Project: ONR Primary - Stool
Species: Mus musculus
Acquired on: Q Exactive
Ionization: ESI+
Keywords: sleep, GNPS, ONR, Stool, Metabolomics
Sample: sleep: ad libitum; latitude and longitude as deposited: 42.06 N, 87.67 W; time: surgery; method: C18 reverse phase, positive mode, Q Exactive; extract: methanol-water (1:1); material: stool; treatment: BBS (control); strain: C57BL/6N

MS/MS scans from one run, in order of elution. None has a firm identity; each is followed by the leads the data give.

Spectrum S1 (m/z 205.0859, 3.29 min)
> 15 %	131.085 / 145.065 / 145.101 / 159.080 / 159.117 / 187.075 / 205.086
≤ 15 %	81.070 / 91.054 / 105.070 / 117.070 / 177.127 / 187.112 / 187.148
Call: Losses from the precursor: H2O to 187.075, CH2O2 to 159.080, C2H4O2 to 145.065, C2H2O3 to 131.085. The ion is C12H13O3+. This scan alone may not settle the call.

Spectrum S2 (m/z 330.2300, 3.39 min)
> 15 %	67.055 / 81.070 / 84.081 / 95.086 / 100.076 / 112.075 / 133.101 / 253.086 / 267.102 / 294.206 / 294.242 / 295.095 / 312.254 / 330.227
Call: By mass alone: 100.076 C5H10NO+, 81.070 C6H9+, 67.055 C5H7+.

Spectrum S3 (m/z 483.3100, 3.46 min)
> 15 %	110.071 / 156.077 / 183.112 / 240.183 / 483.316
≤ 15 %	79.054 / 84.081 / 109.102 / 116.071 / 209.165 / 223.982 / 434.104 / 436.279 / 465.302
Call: By mass alone: 116.071 C5H10NO2+, 110.071 C5H8N3+, 109.102 C8H13+. Ranked ion formulas (unconfirmed): C23H43N6O3S+, score 0.13.

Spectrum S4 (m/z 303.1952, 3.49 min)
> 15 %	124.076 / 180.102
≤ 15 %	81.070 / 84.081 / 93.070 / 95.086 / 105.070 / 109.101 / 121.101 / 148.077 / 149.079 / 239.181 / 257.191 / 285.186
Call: Losses from the precursor: CH2O2 to 257.191. The ion is C19H27O3+. This ion alone may not settle the call. Some main peaks are unassigned, so the spectrum may be mixed.

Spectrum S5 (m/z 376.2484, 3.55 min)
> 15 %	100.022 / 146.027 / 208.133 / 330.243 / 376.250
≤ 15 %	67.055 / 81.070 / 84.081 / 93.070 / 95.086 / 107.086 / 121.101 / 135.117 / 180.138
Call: Losses from the precursor: CH2O2 to 330.243. Tentative composition C22H34NO4+.

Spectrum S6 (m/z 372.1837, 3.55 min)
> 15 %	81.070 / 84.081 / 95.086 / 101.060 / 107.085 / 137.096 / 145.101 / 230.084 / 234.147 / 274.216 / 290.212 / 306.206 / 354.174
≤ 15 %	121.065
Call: Losses from the precursor: H2O to 354.174. Tentative composition C18H30NO5S+.

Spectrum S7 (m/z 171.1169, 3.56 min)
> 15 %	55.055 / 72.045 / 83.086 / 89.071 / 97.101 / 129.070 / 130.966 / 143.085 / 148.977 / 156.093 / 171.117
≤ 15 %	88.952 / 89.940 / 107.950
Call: Losses from the precursor: C2H4 to 143.085, C3H6 to 129.070. Tentative composition C13H15+. Possibly formed in the source.

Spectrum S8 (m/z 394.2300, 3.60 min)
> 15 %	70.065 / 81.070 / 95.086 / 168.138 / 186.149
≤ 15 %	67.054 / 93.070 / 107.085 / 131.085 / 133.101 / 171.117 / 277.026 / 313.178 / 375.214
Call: By mass alone: 168.138 C10H18NO+, 81.070 C6H9+, 70.065 C4H8N+.

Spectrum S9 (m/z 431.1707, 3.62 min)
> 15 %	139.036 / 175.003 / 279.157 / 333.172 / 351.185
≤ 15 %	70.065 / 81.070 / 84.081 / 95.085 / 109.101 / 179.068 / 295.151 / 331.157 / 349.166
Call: By mass alone: 95.085 C7H11+, 84.081 C5H10N+, 81.070 C6H9+.

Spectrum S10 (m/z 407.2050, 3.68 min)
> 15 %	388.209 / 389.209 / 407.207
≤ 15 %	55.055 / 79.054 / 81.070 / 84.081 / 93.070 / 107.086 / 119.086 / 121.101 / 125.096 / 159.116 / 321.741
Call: By mass alone: 107.086 C8H11+, 84.081 C5H10N+, 79.054 C6H7+.

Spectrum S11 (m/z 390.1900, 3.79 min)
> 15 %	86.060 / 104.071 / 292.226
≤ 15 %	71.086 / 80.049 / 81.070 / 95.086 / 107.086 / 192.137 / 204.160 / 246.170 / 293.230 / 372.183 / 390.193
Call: Tentative composition C21H28NO6+.

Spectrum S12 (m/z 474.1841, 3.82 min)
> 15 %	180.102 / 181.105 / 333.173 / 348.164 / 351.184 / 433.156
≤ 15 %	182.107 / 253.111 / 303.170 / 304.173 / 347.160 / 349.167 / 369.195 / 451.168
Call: Unassigned.

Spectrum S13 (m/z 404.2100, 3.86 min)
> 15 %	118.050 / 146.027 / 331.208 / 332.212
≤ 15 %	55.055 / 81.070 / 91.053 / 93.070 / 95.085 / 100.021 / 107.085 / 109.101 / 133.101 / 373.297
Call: By mass alone: 118.050 C4H8NO3+, 107.085 C8H11+, 81.070 C6H9+.

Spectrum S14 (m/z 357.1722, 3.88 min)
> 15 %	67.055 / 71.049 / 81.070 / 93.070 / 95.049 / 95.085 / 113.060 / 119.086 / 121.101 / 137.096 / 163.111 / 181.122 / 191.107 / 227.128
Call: Tentative composition C18H29O5S+.

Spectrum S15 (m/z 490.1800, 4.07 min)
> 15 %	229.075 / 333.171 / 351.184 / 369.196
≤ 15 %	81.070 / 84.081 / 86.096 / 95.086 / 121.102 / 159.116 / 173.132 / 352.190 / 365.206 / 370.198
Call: By mass alone: 95.086 C7H11+, 84.081 C5H10N+, 81.070 C6H9+.

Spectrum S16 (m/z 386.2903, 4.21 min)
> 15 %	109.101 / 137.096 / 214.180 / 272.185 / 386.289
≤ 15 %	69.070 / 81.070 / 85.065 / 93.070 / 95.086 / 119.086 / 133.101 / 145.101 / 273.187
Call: Tentative composition C21H40NO5+.

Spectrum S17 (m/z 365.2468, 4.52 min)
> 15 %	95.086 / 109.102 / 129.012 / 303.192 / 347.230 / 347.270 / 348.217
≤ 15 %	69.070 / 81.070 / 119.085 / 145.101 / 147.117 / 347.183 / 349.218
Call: By mass alone: 119.085 C9H11+, 109.102 C8H13+, 95.086 C7H11+.

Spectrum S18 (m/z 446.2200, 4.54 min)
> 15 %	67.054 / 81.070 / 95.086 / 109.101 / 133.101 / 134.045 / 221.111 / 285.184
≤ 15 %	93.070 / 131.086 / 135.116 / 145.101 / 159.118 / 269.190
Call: By mass alone: 133.101 C10H13+, 81.070 C6H9+, 67.054 C5H7+.

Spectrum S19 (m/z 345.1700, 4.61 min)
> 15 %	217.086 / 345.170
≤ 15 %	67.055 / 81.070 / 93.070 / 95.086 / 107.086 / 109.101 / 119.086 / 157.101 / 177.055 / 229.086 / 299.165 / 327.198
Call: Main product ions: 217.086 C13H13O3+, 95.086 C7H11+, 81.070 C6H9+. Ion C20H25O5+, likely [M+H]+ of C20H24O5; structure open.
Chance of each structure for C20H24O5 [M+H]+: CC1(C(=O)O)CCCC2(C)C3=C(CCC12)C(=O)C1=C(CC3)C(=O)OC1 11% | CC1(C(=O)O)CCCC2(C)C1CC1C3C(=O)C4=C(CCC132)C(=O)OC4 7% | CC1=C2C(=CC3C4(C)CCCC(C)(C(=O)O)C4CCC34OC24)OC1=O 5% | CC(C(=O)O)c1ccc2c(c1)C(=O)CC1C(C)(C(=O)O)CCCC21C (in silico) 3% | not listed 74%

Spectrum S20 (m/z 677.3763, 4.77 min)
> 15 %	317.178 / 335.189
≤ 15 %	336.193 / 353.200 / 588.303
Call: Ranked ion formulas (unconfirmed): C37H54N2NaO8+, score 0.14.

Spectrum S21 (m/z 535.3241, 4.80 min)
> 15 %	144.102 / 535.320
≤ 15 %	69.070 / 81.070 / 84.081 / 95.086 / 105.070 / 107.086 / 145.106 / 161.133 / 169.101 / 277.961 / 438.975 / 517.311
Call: By mass alone: 144.102 C7H14NO2+, 105.070 C8H9+, 84.081 C5H10N+.

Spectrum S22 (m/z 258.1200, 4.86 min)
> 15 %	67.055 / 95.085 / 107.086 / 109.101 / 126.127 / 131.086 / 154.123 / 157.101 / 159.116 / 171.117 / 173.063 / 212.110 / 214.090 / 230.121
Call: By mass alone: 154.123 C9H16NO+, 109.101 C8H13+, 67.055 C5H7+.

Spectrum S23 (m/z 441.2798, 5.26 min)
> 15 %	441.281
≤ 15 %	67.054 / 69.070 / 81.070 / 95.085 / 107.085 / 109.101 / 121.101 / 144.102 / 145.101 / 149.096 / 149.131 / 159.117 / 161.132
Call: By mass alone: 149.096 C10H13O+, 144.102 C7H14NO2+, 95.085 C7H11+. Ranked ion formulas (unconfirmed): C19H41N2O9+, score 0.16.

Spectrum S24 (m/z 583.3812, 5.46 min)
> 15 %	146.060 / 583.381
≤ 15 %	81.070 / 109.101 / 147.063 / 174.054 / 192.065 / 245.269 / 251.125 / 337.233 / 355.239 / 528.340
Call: By mass alone: 109.101 C8H13+, 81.070 C6H9+.

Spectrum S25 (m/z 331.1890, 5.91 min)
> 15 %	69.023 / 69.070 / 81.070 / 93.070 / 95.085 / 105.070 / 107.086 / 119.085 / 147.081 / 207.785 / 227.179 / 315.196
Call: Tentative composition C20H27O4+. This scan alone may not settle the call.

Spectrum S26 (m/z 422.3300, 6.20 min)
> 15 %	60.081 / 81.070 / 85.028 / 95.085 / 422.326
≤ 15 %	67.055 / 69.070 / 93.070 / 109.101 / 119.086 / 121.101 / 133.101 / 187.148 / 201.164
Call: By mass alone: 95.085 C7H11+, 85.028 C4H5O2+, 81.070 C6H9+. Ranked ion formulas (unconfirmed): C22H48NO4S+, score 0.11.

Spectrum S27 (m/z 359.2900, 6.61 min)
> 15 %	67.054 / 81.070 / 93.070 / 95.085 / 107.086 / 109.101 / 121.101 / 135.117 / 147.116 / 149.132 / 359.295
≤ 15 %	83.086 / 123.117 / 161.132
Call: By mass alone: 135.117 C10H15+, 121.101 C9H13+, 95.085 C7H11+. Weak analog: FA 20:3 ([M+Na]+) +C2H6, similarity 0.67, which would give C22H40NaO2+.

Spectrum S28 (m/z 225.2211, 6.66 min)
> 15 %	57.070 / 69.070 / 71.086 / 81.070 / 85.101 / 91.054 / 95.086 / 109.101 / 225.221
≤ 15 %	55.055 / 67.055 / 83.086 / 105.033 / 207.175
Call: The ion is C15H29O+. Class: Fatty Acyls.
Chance of each structure for C15H30O2 [M+H-H2O]+: Pentadecanoic acid, CCCCCCCCCCCCCCC(=O)O 30% | 2-hydroxypentadecan-4-one, CCCCCCCCCCCC(=O)CC(C)O 17% | 1-hydroxypentadecan-3-one, CCCCCCCCCCCCC(=O)CCO 6% | 1-hydroxypentadecan-4-one, CCCCCCCCCCCC(=O)CCCO 5% | not listed 42%

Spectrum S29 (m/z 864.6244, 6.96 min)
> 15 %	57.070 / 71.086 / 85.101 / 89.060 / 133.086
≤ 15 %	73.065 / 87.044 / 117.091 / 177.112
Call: Ion C42H90NO16+, likely [M+NH4]+ of C42H86O16; structure open.
Chance of each structure for C42H86O16 [M+NH4]+: CCCCCCCCCCCCOCCOCCOCCOCCOCCOCCOCCOCCOCCOCCOCCOCCOCCOCCOCCO 30% | not listed 70%

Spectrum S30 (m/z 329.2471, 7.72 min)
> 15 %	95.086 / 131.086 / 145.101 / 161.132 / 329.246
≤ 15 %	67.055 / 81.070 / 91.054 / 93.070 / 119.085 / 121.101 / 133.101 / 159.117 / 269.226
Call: Losses from the precursor: C2H4O2 to 269.226. Likely the lipid FA 22:5;O (C22H34O3, [M+H-H2O]+).

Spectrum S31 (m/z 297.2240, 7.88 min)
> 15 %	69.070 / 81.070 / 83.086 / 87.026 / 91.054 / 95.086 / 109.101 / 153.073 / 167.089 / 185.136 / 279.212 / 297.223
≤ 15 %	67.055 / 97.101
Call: By mass alone: 95.086 C7H11+, 83.086 C6H11+, 81.070 C6H9+. Ranked ion formulas (unconfirmed): C18H33OS+, score 0.56. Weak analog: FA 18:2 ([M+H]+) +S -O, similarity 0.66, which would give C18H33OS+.
